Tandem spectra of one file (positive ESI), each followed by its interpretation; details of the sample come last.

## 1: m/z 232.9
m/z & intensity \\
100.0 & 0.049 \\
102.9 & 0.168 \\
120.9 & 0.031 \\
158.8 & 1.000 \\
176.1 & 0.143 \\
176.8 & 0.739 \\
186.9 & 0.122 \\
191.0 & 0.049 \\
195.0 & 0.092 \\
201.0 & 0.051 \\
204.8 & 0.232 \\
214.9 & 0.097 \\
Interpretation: Reads as inorganic or metal-containing ion. Confidence 0.65. It comes off at 7.2 min.

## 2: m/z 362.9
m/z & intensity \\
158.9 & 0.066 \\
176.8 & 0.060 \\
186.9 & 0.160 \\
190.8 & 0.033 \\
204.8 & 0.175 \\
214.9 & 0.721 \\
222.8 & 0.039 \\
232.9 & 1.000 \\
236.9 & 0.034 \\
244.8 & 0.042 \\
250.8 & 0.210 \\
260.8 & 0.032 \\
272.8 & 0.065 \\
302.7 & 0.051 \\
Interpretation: Reads as inorganic or metal-containing ion. Confidence 0.65. It comes off at 7.3 min.

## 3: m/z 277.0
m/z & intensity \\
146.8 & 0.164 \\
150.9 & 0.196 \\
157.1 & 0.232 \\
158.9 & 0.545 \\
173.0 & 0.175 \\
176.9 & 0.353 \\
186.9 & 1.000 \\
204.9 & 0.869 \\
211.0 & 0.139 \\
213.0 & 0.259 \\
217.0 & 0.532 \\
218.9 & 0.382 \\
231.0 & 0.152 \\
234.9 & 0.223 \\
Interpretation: Reads as inorganic or metal-containing ion. Confidence 0.65. It comes off at 7.3 min.

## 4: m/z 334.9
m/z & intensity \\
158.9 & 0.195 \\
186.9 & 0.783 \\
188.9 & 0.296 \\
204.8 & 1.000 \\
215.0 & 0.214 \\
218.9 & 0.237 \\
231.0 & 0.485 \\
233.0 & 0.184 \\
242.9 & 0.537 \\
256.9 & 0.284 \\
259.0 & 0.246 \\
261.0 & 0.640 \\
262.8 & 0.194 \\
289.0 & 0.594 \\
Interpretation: Reads as inorganic or metal-containing ion. Confidence 0.65. It comes off at 7.3 min.

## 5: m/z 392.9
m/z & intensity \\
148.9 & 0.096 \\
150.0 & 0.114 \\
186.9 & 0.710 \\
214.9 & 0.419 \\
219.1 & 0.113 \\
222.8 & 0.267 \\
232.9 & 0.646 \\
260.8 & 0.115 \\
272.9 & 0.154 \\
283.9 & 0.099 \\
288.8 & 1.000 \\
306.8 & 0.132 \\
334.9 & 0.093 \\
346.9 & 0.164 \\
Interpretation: Reads as inorganic or metal-containing ion. Confidence 0.65. It comes off at 7.3 min.

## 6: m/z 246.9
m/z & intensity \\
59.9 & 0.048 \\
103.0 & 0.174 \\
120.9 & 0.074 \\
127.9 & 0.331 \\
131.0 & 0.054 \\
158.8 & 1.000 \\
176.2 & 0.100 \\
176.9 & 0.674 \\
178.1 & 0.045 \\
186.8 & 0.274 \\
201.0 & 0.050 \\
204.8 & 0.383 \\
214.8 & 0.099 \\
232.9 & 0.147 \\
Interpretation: Reads as inorganic or metal-containing ion. Confidence 0.65. It comes off at 7.4 min.

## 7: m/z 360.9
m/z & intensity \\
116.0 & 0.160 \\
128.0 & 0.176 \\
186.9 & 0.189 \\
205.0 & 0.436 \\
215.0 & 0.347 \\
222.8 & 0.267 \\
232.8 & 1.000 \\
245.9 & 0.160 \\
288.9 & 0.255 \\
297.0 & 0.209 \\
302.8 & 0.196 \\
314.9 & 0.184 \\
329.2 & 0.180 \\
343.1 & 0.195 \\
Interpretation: Reads as inorganic or metal-containing ion. Confidence 0.65. It comes off at 7.4 min.

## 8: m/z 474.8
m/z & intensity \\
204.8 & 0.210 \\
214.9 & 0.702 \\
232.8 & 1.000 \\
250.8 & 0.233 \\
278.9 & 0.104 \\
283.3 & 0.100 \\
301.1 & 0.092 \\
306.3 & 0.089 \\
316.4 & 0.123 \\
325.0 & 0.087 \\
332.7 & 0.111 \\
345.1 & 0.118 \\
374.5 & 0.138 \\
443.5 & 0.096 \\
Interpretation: Reads as inorganic or metal-containing ion. Confidence 0.65. It comes off at 7.5 min.

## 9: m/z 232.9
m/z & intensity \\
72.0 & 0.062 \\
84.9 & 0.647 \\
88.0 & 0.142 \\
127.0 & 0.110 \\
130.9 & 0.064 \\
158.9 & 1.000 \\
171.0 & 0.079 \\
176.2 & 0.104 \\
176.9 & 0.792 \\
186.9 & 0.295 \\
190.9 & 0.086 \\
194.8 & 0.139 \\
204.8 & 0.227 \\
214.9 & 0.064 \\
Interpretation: Reads as inorganic or metal-containing ion. Confidence 0.65. It comes off at 7.5 min.

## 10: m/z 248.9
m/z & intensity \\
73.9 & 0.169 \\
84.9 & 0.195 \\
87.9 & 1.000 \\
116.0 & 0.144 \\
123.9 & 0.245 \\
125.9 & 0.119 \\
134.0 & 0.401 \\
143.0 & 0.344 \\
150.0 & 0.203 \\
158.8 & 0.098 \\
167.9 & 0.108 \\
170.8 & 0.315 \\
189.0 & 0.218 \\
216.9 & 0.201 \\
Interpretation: Reads as inorganic or metal-containing ion. Confidence 0.65. It comes off at 7.6 min.

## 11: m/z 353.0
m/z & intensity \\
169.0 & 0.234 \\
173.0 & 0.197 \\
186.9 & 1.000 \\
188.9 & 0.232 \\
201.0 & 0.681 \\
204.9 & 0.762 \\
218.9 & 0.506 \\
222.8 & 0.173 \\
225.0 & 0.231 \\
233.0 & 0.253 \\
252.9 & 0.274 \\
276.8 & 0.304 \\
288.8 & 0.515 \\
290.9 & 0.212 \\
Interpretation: Reads as inorganic or metal-containing ion. Confidence 0.65. It comes off at 7.6 min.

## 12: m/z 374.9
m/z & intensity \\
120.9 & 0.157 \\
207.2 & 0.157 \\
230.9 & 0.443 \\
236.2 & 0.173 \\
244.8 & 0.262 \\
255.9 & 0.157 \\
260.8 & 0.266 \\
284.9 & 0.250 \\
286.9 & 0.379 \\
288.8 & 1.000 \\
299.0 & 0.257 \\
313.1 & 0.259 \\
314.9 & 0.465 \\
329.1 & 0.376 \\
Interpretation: Reads as inorganic or metal-containing ion. Confidence 0.65. It comes off at 7.6 min.

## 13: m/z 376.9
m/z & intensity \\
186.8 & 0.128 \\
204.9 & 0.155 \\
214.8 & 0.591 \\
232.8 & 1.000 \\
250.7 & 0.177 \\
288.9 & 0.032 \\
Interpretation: Reads as inorganic or metal-containing ion. Confidence 0.65. It comes off at 7.6 min.

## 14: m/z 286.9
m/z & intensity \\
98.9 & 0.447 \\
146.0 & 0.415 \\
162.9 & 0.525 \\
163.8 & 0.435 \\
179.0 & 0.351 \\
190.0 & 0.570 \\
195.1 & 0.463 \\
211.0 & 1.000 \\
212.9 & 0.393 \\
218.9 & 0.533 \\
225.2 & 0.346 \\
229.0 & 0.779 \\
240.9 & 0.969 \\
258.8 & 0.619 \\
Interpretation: Reads as inorganic or metal-containing ion. Confidence 0.65. It comes off at 7.6 min.

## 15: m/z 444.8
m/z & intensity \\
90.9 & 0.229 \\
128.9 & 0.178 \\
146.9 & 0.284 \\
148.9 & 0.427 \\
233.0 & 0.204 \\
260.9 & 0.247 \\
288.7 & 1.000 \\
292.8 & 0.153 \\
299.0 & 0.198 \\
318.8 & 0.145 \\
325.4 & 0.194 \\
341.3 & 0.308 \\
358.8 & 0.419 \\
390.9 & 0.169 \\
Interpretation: Reads as inorganic or metal-containing ion. Confidence 0.65. It comes off at 7.7 min.

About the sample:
Source given for the study: grassland soil
Instrument: Orbitrap Fusion
Preparation in this study: Soil extracted with water; analysed by LC-MS on an Orbitrap Fusion.
Study design: Water extract of grassland soil from a prairie biological station was analysed by LC-MS as a tutorial dataset.
Extract: water
Material: soil
Setting: prairie grassland
Method: Orbitrap Fusion
Data set: Konza Prairie soil LCMS analysis
Repository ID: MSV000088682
